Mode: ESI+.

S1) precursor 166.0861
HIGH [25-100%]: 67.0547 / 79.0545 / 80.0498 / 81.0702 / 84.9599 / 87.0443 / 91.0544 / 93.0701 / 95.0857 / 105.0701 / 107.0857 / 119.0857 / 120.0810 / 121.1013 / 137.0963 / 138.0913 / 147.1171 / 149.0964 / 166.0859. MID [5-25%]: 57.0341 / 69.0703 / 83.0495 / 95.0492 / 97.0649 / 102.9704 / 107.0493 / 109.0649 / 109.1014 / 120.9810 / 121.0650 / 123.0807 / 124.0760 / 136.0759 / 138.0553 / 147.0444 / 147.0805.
C9H12NO2+; most likely C9H11NO2 as [M+H]+. No structure assigned. (p = 0.77). Observed at 169 s.
Assigned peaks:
- m/z 57.0341 C3H5O+
- m/z 67.0547 C5H7+ (loss of C4H5NO2)
- m/z 69.0703 C5H9+ (loss of C4H3NO2)
- m/z 79.0545 C6H7+ (loss of C3H5NO2)
- m/z 80.0498 C5H6N+ (loss of C4H6O2)
- m/z 81.0702 C6H9+ (loss of C3H3NO2)
- m/z 83.0495 C5H7O+ (loss of C4H5NO)
- m/z 87.0443 C4H7O2+ (loss of C5H5N)
- m/z 91.0544 C7H7+ (loss of C2H5NO2)
- m/z 93.0701 C7H9+ (loss of C2H3NO2)
- m/z 95.0492 C6H7O+ (loss of C3H5NO)
- m/z 95.0857 C7H11+ (loss of C2HNO2)
- m/z 97.0649 C6H9O+ (loss of C3H3NO)
- m/z 105.0701 C8H9+ (loss of CH3NO2)
- m/z 107.0493 C7H7O+ (loss of C2H5NO)
- m/z 107.0857 C8H11+ (loss of CHNO2)
- m/z 109.0649 C7H9O+ (loss of C2H3NO)
- m/z 120.0810 C8H10N+ (loss of CH2O2)
- m/z 121.0650 C8H9O+ (loss of CH3NO)
- m/z 123.0807 C8H11O+ (loss of HNCO)
- m/z 124.0760 C7H10NO+ (loss of C2H2O)
- m/z 136.0759 C8H10NO+ (loss of CH2O)
- m/z 138.0553 C7H8NO2+ (loss of C2H4)
- m/z 138.0913 C8H12NO+ (loss of CO)
- m/z 166.0859 precursor

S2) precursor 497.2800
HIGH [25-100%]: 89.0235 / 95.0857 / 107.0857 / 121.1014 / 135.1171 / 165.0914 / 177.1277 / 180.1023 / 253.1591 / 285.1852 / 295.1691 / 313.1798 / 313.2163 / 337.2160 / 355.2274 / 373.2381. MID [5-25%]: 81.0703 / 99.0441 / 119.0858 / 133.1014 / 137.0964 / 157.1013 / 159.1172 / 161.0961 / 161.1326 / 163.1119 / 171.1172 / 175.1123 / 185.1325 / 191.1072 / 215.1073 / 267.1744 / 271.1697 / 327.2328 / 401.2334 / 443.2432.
Ranked ion formulas (unconfirmed): C24H41N4O5S+ (score 0.19, explains 100%). By mass alone: 171.1172 C13H15+, 163.1119 C11H15O+, 161.1326 C12H17+, 159.1172 C12H15+, 157.1013 C12H13+, 137.0964 C9H13O+, 135.1171 C10H15+, 133.1014 C10H13+, 121.1014 C9H13+, 119.0858 C9H11+, 107.0857 C8H11+, 99.0441 C5H7O2+, 95.0857 C7H11+, 89.0235 C3H5O3+, 81.0703 C6H9+. Observed at 174 s.

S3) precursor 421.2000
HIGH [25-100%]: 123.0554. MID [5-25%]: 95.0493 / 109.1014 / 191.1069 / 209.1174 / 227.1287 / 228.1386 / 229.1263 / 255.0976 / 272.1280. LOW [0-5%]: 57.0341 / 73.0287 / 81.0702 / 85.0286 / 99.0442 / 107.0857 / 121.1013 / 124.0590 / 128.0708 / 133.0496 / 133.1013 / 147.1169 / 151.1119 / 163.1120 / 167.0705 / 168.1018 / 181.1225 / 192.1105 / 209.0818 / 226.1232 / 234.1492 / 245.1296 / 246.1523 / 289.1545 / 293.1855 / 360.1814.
Tentative composition C22H25N6O3+. This scan alone may not settle the call. (p = 0.50). Observed at 177 s.
Assigned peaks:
- m/z 95.0493 C6H7O+
- m/z 99.0442 C5H7O2+
- m/z 107.0857 C8H11+
- m/z 109.1014 C8H13+
- m/z 123.0554 C6H7N2O+
- m/z 163.1120 C11H15O+
- m/z 167.0705 C9H11O3+
- m/z 181.1225 C11H17O2+
- m/z 191.1069 C12H15O2+
- m/z 209.1174 C12H17O3+
- m/z 227.1287 C13H15N4+
- m/z 228.1386 C15H18NO+
- m/z 272.1280 C16H18NO3+
- m/z 289.1545 C16H21N2O3+

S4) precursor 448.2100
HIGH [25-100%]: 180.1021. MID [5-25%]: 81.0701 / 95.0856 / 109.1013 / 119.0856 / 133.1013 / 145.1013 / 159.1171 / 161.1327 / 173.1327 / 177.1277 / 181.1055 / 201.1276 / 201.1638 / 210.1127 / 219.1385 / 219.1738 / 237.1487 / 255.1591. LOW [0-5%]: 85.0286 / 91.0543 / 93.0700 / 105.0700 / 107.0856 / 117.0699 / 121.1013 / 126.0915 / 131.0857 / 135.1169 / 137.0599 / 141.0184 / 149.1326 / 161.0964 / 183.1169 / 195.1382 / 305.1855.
By mass alone: 173.1327 C13H17+, 161.1327 C12H17+, 159.1171 C12H15+, 145.1013 C11H13+, 133.1013 C10H13+, 119.0856 C9H11+, 109.1013 C8H13+, 95.0856 C7H11+, 81.0701 C6H9+. Observed at 177 s.

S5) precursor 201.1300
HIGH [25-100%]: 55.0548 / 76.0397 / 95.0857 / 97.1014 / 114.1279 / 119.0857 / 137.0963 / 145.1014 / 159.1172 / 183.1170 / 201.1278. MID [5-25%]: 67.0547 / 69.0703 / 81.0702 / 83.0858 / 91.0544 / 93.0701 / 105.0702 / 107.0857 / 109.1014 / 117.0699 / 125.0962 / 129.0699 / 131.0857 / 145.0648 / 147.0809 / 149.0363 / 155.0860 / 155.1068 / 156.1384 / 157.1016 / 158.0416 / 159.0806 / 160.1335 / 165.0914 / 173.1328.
By mass alone: 125.0962 C8H13O+, 109.1014 C8H13+, 97.1014 C7H13+, 95.0857 C7H11+, 83.0858 C6H11+, 81.0702 C6H9+, 69.0703 C5H9+, 67.0547 C5H7+, 55.0548 C4H7+. Observed at 192 s.

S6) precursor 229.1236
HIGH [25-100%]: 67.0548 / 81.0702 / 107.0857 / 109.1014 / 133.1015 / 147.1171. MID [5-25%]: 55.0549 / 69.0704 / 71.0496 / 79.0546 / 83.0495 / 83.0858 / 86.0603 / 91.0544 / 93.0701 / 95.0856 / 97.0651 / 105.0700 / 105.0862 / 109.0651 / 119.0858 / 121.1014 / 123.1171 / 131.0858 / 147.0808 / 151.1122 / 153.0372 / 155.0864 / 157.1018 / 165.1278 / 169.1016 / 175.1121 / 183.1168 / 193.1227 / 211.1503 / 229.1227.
Tentative composition C15H17O2+. This spectrum alone may not be enough to confirm it. (p = 0.62). Observed at 198 s.
Assigned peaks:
- m/z 55.0549 C4H7+
- m/z 67.0548 C5H7+
- m/z 69.0704 C5H9+
- m/z 71.0496 C4H7O+
- m/z 79.0546 C6H7+
- m/z 81.0702 C6H9+
- m/z 83.0495 C5H7O+
- m/z 83.0858 C6H11+
- m/z 91.0544 C7H7+
- m/z 93.0701 C7H9+
- m/z 95.0856 C7H11+
- m/z 97.0651 C6H9O+
- m/z 105.0700 C8H9+
- m/z 107.0857 C8H11+
- m/z 109.0651 C7H9O+
- m/z 109.1014 C8H13+
- m/z 119.0858 C9H11+
- m/z 121.1014 C9H13+
- m/z 131.0858 C10H11+ (loss of C5H6O2)
- m/z 133.1015 C10H13+ (loss of C5H4O2)
- m/z 147.0808 C10H11O+ (loss of C5H6O)
- m/z 147.1171 C11H15+ (loss of C4H2O2)
- m/z 155.0864 C12H11+ (loss of C3H6O2)
- m/z 157.1018 C12H13+ (loss of C3H4O2)
- m/z 169.1016 C13H13+ (loss of C2H4O2)
- m/z 175.1121 C12H15O+ (loss of C3H2O)
- m/z 183.1168 C14H15+ (loss of CH2O2)
- m/z 229.1227 precursor

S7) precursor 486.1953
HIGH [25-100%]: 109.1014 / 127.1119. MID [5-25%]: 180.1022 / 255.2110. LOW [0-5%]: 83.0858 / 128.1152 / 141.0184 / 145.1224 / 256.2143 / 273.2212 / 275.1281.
Ranked ion formulas (unconfirmed): C26H32NO6S+ (score 0.37, explains 87%); C20H33NNaO11+ (score 0.29, explains 87%); C22H32NO11+ (score 0.12, explains 87%). By mass alone: 127.1119 C8H15O+, 109.1014 C8H13+. Observed at 199 s.

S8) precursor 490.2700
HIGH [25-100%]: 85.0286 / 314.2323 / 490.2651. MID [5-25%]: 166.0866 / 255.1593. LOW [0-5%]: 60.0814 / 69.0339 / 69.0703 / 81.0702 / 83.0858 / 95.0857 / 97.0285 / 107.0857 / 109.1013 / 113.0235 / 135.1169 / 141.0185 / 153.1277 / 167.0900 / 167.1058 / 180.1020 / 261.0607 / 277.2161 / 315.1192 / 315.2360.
Ranked ion formulas (unconfirmed): C29H36N3O4+ (score 0.43, explains 90%). By mass alone: 85.0286 C4H5O2+. Often a marker: 85.0286 (the acylcarnitine marker); isomers are possible. Observed at 200 s.

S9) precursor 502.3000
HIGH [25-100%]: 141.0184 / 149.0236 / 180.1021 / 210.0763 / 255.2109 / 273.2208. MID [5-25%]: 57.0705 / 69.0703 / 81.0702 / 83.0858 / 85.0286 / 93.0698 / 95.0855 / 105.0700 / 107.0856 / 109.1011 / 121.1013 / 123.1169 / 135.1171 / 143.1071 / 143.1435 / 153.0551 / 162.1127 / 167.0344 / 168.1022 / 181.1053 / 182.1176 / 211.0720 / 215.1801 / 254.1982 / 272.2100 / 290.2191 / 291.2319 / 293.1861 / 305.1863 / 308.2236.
Tentative composition C25H44NO9+. This scan alone may not settle the call. (p = 0.84). Observed at 210 s.
Assigned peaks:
- m/z 57.0705 C4H9+
- m/z 69.0703 C5H9+
- m/z 81.0702 C6H9+
- m/z 83.0858 C6H11+
- m/z 85.0286 C4H5O2+
- m/z 93.0698 C7H9+
- m/z 95.0855 C7H11+
- m/z 105.0700 C8H9+
- m/z 107.0856 C8H11+
- m/z 109.1011 C8H13+
- m/z 121.1013 C9H13+
- m/z 123.1169 C9H15+
- m/z 135.1171 C10H15+
- m/z 141.0184 C6H5O4+
- m/z 143.1071 C8H15O2+
- m/z 143.1435 C9H19O+
- m/z 149.0236 C8H5O3+
- m/z 153.0551 C8H9O3+
- m/z 162.1127 C7H16NO3+
- m/z 167.0344 C8H7O4+
- m/z 168.1022 C9H14NO2+
- m/z 180.1021 C10H14NO2+
- m/z 182.1176 C10H16NO2+
- m/z 210.0763 C10H12NO4+
- m/z 215.1801 C16H23+
- m/z 255.2109 C19H27+
- m/z 273.2208 C19H29O+
- m/z 291.2319 C19H31O2+
- m/z 308.2236 C18H30NO3+

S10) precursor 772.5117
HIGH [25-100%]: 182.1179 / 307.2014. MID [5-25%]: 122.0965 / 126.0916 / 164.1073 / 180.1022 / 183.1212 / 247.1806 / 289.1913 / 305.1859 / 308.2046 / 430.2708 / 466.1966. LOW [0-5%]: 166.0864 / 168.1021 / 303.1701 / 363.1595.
By mass alone: 164.1073 C10H14NO+, 126.0916 C7H12NO+, 122.0965 C8H12N+. Observed at 211 s.

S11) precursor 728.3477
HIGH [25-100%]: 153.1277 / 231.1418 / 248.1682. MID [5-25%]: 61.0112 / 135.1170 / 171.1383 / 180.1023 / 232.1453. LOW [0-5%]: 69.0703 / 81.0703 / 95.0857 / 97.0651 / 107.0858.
By mass alone: 171.1383 C10H19O2+, 153.1277 C10H17O+, 135.1170 C10H15+. Observed at 214 s.

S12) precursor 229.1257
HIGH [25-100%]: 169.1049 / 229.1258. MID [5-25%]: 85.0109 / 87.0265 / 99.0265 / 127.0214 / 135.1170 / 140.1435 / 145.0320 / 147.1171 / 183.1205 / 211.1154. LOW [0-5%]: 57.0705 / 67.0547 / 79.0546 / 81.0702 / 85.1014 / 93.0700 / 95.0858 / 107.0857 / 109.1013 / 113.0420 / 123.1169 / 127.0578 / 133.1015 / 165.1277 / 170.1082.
Tentative composition C12H21O2S+. (p = 0.78). Observed at 233 s.
Assigned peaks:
- m/z 81.0702 C6H9+
- m/z 85.0109 C4H5S+
- m/z 87.0265 C4H7S+
- m/z 93.0700 C7H9+
- m/z 99.0265 C5H7S+
- m/z 113.0420 C6H9S+
- m/z 127.0214 C6H7OS+
- m/z 135.1170 C10H15+ (loss of C2H6O2S)
- m/z 145.0320 C6H9O2S+ (loss of C6H12)
- m/z 147.1171 C11H15+ (loss of CH6O2S)
- m/z 169.1049 C10H17S+ (loss of C2H4O2)
- m/z 183.1205 C11H19S+ (loss of CH2O2)
- m/z 211.1154 C12H19OS+ (loss of H2O)
- m/z 229.1258 precursor

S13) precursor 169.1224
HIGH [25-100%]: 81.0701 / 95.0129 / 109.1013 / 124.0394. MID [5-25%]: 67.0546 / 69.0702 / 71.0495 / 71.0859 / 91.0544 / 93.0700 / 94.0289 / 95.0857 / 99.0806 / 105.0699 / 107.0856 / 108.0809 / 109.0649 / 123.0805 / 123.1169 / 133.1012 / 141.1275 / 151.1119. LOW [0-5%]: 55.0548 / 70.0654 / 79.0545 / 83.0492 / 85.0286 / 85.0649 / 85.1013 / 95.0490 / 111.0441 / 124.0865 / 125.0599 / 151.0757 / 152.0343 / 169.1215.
C10H17O2+; most likely C10H16O2 as [M+H]+. No structure assigned. (p = 0.78). Observed at 241 s.
Assigned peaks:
- m/z 55.0548 C4H7+
- m/z 67.0546 C5H7+
- m/z 69.0702 C5H9+
- m/z 71.0495 C4H7O+ (loss of C6H10O)
- m/z 71.0859 C5H11+ (loss of C5H6O2)
- m/z 79.0545 C6H7+ (loss of C4H10O2)
- m/z 81.0701 C6H9+ (loss of C4H8O2)
- m/z 85.0286 C4H5O2+ (loss of C6H12)
- m/z 91.0544 C7H7+ (loss of C3H10O2)
- m/z 93.0700 C7H9+ (loss of C3H8O2)
- m/z 95.0857 C7H11+ (loss of C3H6O2)
- m/z 99.0806 C6H11O+ (loss of C4H6O)
- m/z 105.0699 C8H9+ (loss of C2H8O2)
- m/z 107.0856 C8H11+ (loss of C2H6O2)
- m/z 109.0649 C7H9O+ (loss of C3H8O)
- m/z 109.1013 C8H13+ (loss of C2H4O2)
- m/z 111.0441 C6H7O2+ (loss of C4H10)
- m/z 123.0805 C8H11O+ (loss of C2H6O)
- m/z 123.1169 C9H15+ (loss of CH2O2)
- m/z 133.1012 C10H13+ (loss of 2 H2O)
- m/z 141.1275 C9H17O+ (loss of CO)
- m/z 151.1119 C10H15O+ (loss of H2O)
- m/z 169.1215 precursor

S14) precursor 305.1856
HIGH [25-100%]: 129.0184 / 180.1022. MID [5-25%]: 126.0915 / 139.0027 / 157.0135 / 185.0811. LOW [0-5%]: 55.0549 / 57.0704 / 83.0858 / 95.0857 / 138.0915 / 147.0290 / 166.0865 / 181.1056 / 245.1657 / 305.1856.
Tentative composition C17H25N2O3+. Some main peaks are unassigned, so the spectrum may be mixed. Observed at 253 s.

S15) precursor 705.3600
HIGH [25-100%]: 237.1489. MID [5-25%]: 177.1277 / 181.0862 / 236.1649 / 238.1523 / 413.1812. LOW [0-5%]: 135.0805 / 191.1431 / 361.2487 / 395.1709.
Ranked ion formulas (unconfirmed): C36H53N2O12+ (score 0.22, explains 100%). Observed at 258 s.

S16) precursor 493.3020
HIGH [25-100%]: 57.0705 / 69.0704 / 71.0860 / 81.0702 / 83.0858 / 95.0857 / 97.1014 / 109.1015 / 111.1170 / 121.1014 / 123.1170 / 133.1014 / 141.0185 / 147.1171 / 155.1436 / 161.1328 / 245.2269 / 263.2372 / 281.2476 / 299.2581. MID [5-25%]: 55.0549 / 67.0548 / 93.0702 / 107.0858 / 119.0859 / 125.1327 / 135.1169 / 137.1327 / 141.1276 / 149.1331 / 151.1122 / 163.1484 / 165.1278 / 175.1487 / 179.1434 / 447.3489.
C24H45O10+; most likely C24H44O10 as [M+H]+. No structure assigned. (p = 0.81). Observed at 264 s.
Assigned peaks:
- m/z 55.0549 C4H7+
- m/z 57.0705 C4H9+
- m/z 67.0548 C5H7+
- m/z 69.0704 C5H9+
- m/z 71.0860 C5H11+
- m/z 81.0702 C6H9+
- m/z 83.0858 C6H11+
- m/z 93.0702 C7H9+
- m/z 95.0857 C7H11+
- m/z 97.1014 C7H13+
- m/z 107.0858 C8H11+
- m/z 109.1015 C8H13+
- m/z 111.1170 C8H15+
- m/z 119.0859 C9H11+
- m/z 121.1014 C9H13+
- m/z 123.1170 C9H15+
- m/z 125.1327 C9H17+
- m/z 133.1014 C10H13+
- m/z 135.1169 C10H15+
- m/z 137.1327 C10H17+
- m/z 141.0185 C6H5O4+
- m/z 141.1276 C9H17O+
- m/z 147.1171 C11H15+
- m/z 149.1331 C11H17+
- m/z 151.1122 C10H15O+
- m/z 155.1436 C10H19O+
- m/z 161.1328 C12H17+
- m/z 163.1484 C12H19+
- m/z 165.1278 C11H17O+
- m/z 175.1487 C13H19+
- m/z 179.1434 C12H19O+
- m/z 245.2269 C18H29+
- m/z 263.2372 C18H31O+
- m/z 281.2476 C18H33O2+
- m/z 299.2581 C18H35O3+

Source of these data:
Organism: Homo sapiens
Instrument: Q Exactive
Study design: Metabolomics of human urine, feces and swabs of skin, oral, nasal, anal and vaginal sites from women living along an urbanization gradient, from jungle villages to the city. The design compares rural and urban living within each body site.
Method: C18 positive ESI, Q Exactive
Clinical group: healthy
Material: urine
Extract: methanol
Data set: Amerindians UrbanizationGradient
Repository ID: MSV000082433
